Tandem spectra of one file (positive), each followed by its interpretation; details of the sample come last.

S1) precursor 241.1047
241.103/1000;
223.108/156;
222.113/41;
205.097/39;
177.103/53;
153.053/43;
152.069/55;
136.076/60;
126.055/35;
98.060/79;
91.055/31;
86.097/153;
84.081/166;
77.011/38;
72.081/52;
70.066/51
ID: Low-mass fragments fit 136.076 C8H10NO+, 91.055 C7H7+, 86.097 C5H12N+, 84.081 C5H10N+, 72.081 C4H10N+, 70.066 C4H8N+. Possible markers: 136.076 (tyrosine immonium), 91.055 (benzyl or tropylium), 86.097 (leucine or isoleucine immonium). No formula scored well. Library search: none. RT = 0.8 min

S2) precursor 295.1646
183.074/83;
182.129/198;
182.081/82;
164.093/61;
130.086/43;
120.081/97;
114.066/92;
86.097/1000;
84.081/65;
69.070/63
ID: Likely H-Leu-Tyr-OH, CC(C)CC(N)C(=O)NC(Cc1ccc(O)cc1)C(=O)O or a close isomer (C15H22N2O4, [M+H]+). Class: Carboxylic acids and derivatives. Confidence 0.83. RT = 0.9 min.
Structure candidates for C15H22N2O4 [M+H]+, most likely first: Ile-Tyr, CCC(C)C(N)C(=O)NC(Cc1ccc(O)cc1)C(=O)O, p=27%; H-Leu-Tyr-OH, CC(C)CC(N)C(=O)NC(Cc1ccc(O)cc1)C(=O)O, p=11%; something else, p=62%
Peak formulas, by exact mass: 69.070 C5H9+; 84.081 C5H10N+; 86.097 C5H12N+; 120.081 C8H10N+; 130.086 C6H12NO2+; 182.081 C9H12NO3+

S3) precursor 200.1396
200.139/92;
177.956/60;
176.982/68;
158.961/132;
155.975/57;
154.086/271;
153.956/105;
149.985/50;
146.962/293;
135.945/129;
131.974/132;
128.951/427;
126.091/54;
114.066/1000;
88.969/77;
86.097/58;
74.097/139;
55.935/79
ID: Ion formula probably C9H18N3O2+. May be an in-source fragment. Confidence 0.50. RT = 0.9 min.
Peak formulas, by exact mass: 74.097 C4H12N+; 86.097 C5H12N+; 114.066 C4H8N3O+ loss of C5H10O; 126.091 C7H12NO+ loss of C2H6N2O; 154.086 C8H12NO2+ loss of CH6N2; 200.139 C9H18N3O2+ precursor
